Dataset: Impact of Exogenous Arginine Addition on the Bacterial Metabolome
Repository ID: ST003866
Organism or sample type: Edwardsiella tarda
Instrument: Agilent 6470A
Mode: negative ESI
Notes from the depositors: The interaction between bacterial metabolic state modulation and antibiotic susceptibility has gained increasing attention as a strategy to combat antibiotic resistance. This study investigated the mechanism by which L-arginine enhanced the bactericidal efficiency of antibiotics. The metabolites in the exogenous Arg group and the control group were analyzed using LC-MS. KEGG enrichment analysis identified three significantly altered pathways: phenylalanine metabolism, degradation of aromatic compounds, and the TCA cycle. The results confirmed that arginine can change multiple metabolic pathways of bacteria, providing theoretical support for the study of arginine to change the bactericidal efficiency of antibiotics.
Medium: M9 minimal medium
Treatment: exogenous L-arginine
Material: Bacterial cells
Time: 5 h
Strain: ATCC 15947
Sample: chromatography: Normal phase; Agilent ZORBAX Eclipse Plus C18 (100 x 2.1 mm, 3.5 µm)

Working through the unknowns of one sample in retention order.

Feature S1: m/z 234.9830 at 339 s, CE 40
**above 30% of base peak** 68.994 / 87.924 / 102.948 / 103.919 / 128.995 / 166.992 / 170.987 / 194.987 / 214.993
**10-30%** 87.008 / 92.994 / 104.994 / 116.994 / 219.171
No formula scored well. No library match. The spectrum may be mixed.

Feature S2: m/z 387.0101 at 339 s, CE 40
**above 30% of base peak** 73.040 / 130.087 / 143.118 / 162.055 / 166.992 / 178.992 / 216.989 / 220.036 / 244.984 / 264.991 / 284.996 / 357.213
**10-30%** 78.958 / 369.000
Candidate ion formulas, none certain: C8H13N4O10P2- (score 0.33, explains 90%). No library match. The spectrum may be mixed.

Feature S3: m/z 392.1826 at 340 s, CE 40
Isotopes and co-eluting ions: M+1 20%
**above 30% of base peak** 96.008 [C4H2NO2-] / 130.086 [C6H12NO2-] / 357.145 [C19H21N2O5- loss of H2O + NH3] / 374.173 [C19H24N3O5- loss of H2O]
**10-30%** 98.023 [C4H4NO2-] / 109.016 / 113.034 [C4H5N2O2-] / 138.091 [C8H12NO-] / 200.071 [C12H10NO2-] / 216.140 [C14H18NO-] / 260.130 / 392.181 [precursor]
**below 10%** 131.049 [C9H7O-] / 259.146 [C15H19N2O2-]
[M-H]- of C19H27N3O6; a weak lead is Asp-Phe-Ile, CCC(C)C(NC(=O)C(Cc1ccccc1)NC(=O)C(N)CC(=O)O)C(=O)O or something close to it. Likely class: Polypeptides. Estimated probability 0.52.
Ranked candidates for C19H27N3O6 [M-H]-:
  30% Asp-Phe-Leu, CC(C)CC(NC(=O)C(Cc1ccccc1)NC(=O)C(N)CC(=O)O)C(=O)O
  18% Asp-Phe-Ile, CCC(C)C(NC(=O)C(Cc1ccccc1)NC(=O)C(N)CC(=O)O)C(=O)O
  52% not listed

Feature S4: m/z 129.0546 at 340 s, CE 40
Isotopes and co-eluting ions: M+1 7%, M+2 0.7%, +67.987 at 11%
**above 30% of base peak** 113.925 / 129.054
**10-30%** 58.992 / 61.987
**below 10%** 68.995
Ion formula probably C6H9O3-. This ion alone may not settle the call.

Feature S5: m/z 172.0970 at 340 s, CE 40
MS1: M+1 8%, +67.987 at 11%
**above 30% of base peak** 130.086 [C6H12NO2- loss of C2H2O] / 172.097 [precursor]
**below 10%** 58.029 / 100.039 / 104.994 / 111.080 / 128.107 [C7H14NO- loss of CO2] / 130.062 / 130.118 / 131.090 / 132.990 / 144.044 / 146.060 / 152.995
[M-H]- of C8H15NO3; a weak lead is N-acetyl-l-leucine, CC(=O)NC(CC(C)C)C(=O)O or something close to it. Estimated probability 0.51.
Ranked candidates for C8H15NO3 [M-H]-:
  51% N-acetyl-l-leucine, CC(=O)NC(CC(C)C)C(=O)O
  19% N-Acetyl-allo-isoleucine, CCC(C)C(NC(C)=O)C(=O)O
  30% not listed

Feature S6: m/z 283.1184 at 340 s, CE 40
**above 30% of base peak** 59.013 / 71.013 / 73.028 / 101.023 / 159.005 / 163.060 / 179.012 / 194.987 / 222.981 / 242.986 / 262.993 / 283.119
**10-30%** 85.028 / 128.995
Ion formula probably C14H19O6-. The spectrum may be mixed.

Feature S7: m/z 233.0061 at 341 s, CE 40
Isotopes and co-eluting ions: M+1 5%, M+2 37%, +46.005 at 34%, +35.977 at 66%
**above 30% of base peak** 116.994 / 121.028 [C7H5O2-] / 165.018 [C8H5O4- loss of CHNaO2] / 212.997 / 233.004 [precursor]
**10-30%** 144.990 / 164.996 / 166.992 / 172.984 / 187.000 / 192.991 / 204.988
**below 10%** 128.995 / 165.054
Ion formula probably C9H6NaO6-. This ion alone may not settle the call. Estimated probability 0.84.

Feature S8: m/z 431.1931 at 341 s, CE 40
**above 30% of base peak** 78.958 / 130.086 [C6H12NO2-] / 396.156 [C21H22N3O5- loss of H2O + NH3] / 413.183 [C21H25N4O5- loss of H2O]
**10-30%** 96.008 [C4H2NO2-] / 110.023 [C5H4NO2-] / 116.049 [C8H6N-] / 164.071 [C9H10NO2-] / 166.086 [C9H12NO2-] / 205.097 [C11H13N2O2-] / 220.940 / 220.966 / 223.108 [C11H15N2O3-] / 267.098
Ion C21H27N4O6-, likely [M-H]- of C21H28N4O6; structure open. Estimated probability 0.83. The spectrum may be mixed.

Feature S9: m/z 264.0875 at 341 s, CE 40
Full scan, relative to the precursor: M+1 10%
**above 30% of base peak** 98.023 [C4H4NO2-] / 147.044 [C9H7O2-] / 164.071 [C9H10NO2-] / 184.076 [C12H10NO- loss of CH4O4] / 202.086 [C12H12NO2- loss of CH2O3] / 219.798 / 246.077 [C13H12NO4- loss of H2O]
**10-30%** 111.031 / 153.091 / 178.992 / 197.081 [C10H13O4- loss of C3HNO] / 204.991 / 216.990 / 244.984
[M-H]- of C13H15NO5; a weak lead is N-succinyl-phenylalanine, O=C(O)CCC(=O)NC(Cc1ccccc1)C(=O)O or something close to it. Likely class: Carboxylic acids and derivatives. Estimated probability 0.52.
Ranked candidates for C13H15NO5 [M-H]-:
  29% N-succinyl-phenylalanine, O=C(O)CCC(=O)NC(Cc1ccccc1)C(=O)O
  71% not listed

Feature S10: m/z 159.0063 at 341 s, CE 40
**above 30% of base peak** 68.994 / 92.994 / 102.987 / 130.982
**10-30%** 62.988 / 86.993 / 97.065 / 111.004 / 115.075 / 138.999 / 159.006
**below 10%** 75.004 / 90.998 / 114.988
No formula scored well. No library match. The spectrum may be mixed.

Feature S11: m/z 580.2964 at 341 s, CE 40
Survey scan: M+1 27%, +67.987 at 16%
**above 30% of base peak** 362.169 / 580.296 [precursor]
**10-30%** 318.180
**below 10%** 128.035 [C5H6NO3-] / 149.032 / 167.043 / 180.102 [C10H14NO2-] / 217.096 / 245.090 / 336.190 / 337.149 / 380.180 / 550.286 [C24H41N5NaO8- loss of CH2O] / 562.284 [C25H41N5NaO8- loss of H2O]
Ion C25H43N5NaO9-, likely [M+Na-2H]- of C25H45N5O9; structure open. Likely class: Carboxylic acids and derivatives. This ion alone may not settle the call. Estimated probability 0.89.

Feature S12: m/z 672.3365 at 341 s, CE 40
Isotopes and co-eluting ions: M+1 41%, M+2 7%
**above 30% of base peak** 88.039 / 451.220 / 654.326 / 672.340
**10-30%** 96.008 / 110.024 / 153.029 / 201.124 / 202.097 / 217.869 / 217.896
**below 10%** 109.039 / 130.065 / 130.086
Neutral losses: H2O to 654.326. No formula scored well. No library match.

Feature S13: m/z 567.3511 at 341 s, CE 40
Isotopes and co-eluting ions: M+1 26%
**above 30% of base peak** 130.086 [C6H12NO2-] / 567.351 [precursor]
**10-30%** 199.181 [C11H23N2O-] / 212.140 [C10H18N3O2-]
**below 10%** 63.039 / 113.071 [C5H9N2O-] / 116.070 [C5H10NO2-] / 127.050 [C5H7N2O2-] / 179.118 [C10H15N2O-] / 180.101 [C10H14NO2-] / 223.108 [C11H15N2O3-] / 243.171 [C12H23N2O3-] / 256.202 [C13H26N3O2-] / 354.200
Ion formula probably C27H47N6O7-. Estimated probability 0.56.

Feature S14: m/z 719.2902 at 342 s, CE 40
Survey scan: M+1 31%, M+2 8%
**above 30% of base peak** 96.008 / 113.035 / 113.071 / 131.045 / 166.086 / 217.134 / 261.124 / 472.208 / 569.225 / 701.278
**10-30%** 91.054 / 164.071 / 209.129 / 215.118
Neutral losses: H2O to 701.278. Candidate ion formulas, none certain: C37H43N4O11- (score 0.17, explains 94%). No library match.

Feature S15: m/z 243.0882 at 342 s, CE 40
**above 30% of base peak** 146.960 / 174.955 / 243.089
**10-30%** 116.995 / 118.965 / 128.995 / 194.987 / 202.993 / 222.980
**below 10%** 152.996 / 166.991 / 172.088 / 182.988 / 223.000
Ion formula probably C12H11N4O2-. Some main peaks are unassigned, so the spectrum may be mixed. The spectrum may be mixed.

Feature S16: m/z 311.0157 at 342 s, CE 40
**above 30% of base peak** 146.960 / 174.955
**10-30%** 68.995 [CF3-] / 143.010 [C7H2F3-] / 159.006 [C7H2F3O-] / 163.017 / 178.992 / 187.000 / 194.987 / 202.992 / 207.007 / 222.981 / 250.994 [C7H2F7O2- loss of C2H4O2] / 290.990
Ion formula probably C9H6F7O4-. This ion alone may not settle the call. Estimated probability 0.64. The spectrum may be mixed.

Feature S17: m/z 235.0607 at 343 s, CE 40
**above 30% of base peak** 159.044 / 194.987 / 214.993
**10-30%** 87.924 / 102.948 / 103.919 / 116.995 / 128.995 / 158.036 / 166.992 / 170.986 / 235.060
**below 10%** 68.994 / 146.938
Ion C12H11O5-, likely [M-H]- of C12H12O5; structure open. The spectrum may be mixed.

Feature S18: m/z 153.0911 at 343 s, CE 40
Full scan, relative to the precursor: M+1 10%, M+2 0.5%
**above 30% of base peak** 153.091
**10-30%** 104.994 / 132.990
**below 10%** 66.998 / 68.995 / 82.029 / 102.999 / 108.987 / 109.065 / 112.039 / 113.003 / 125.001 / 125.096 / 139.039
Ion C9H13O2-, likely [M-H]- of C9H14O2; structure open.

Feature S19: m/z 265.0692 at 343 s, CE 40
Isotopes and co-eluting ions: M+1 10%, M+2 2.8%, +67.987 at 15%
**above 30% of base peak** 153.091 [C9H13O2-] / 197.081 [C10H13O4- loss of CHNaO2]
**10-30%** 265.068 [precursor]
**below 10%** 112.984 / 130.991 / 176.996 / 178.992 / 194.988 / 204.991 / 216.989 / 221.079 / 224.997 / 244.983 / 245.005
Ion C11H14NaO6-, likely [M-H+HCOONa]- of C10H14O4; structure open. This ion alone may not settle the call. Estimated probability 0.85.

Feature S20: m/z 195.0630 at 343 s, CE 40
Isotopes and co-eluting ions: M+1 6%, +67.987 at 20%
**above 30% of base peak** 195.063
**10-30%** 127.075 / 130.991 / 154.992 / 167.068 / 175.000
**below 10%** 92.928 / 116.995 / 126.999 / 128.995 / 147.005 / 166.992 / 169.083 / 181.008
The ion is C8H12NaO4-. This ion alone may not settle the call.

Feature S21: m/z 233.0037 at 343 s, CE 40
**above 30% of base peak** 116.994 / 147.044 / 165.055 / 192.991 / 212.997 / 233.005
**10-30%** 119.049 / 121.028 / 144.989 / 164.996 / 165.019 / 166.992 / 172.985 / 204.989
Neutral losses: HF to 212.997. No formula scored well. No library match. The spectrum may be mixed.

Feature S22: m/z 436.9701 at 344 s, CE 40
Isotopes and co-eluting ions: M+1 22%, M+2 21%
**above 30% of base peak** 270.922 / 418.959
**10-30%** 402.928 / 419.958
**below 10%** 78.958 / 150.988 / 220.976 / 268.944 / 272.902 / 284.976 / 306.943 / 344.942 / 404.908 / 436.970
Reads as inorganic or metal-containing ion. Estimated probability 0.80.

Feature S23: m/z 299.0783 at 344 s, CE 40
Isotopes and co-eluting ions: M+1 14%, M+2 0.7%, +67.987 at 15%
**above 30% of base peak** 59.013 [C2H3O2-] / 239.057 [C12H7N4O2- loss of C2H4O2] / 299.078 [precursor]
**10-30%** 135.044 [C8H7O2-] / 196.051 [C11H6N3O-]
**below 10%** 166.992 / 175.001 / 194.987 / 195.007 / 211.062 [C11H7N4O- loss of C3H4O3] / 214.993 / 218.987 / 238.994 / 240.061
Ion formula probably C14H11N4O4-. Estimated probability 0.76.

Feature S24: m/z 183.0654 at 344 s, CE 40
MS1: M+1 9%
**above 30% of base peak** 139.076 [C8H11O2- loss of CO2] / 183.066 [precursor]
**10-30%** 116.995
**below 10%** 68.994 / 112.984 / 139.049 / 139.109 / 140.079 / 154.992 / 163.000
Ion formula probably C9H11O4-. Estimated probability 0.61.

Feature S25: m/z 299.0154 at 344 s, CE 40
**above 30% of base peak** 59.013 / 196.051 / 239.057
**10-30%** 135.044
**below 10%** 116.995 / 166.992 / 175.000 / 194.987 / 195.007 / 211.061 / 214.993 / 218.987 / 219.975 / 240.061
The ion is C8H6F7O4-. This ion alone may not settle the call. The spectrum may be mixed.

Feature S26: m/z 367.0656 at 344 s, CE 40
**above 30% of base peak** 59.013 [C2H3O2-] / 239.057 / 299.078 [C14H11N4O4- loss of CHNaO2]
**10-30%** 128.995 / 178.992 / 194.987 / 196.051 [C11H6N3O-] / 198.999 / 222.980 / 242.986
**below 10%** 166.992 / 214.993 / 219.006 / 262.996
Ion formula probably C15H12N4NaO6-. This ion alone may not settle the call. Estimated probability 0.65. The spectrum may be mixed.

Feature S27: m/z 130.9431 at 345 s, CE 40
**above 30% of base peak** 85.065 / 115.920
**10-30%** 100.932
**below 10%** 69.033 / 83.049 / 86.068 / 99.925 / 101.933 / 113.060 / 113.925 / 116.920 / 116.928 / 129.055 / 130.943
Reads as inorganic or metal-containing ion. Estimated probability 0.80. The spectrum may be mixed.

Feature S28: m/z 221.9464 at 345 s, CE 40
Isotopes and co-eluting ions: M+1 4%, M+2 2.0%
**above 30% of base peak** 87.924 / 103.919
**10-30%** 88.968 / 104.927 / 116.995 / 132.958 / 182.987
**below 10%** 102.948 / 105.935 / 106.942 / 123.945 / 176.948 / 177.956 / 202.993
Reads as inorganic or metal-containing ion. Estimated probability 0.80.

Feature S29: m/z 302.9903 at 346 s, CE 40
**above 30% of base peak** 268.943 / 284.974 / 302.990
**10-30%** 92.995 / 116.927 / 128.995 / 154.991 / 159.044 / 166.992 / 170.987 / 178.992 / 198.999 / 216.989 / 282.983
No formula scored well. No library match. The spectrum may be mixed.
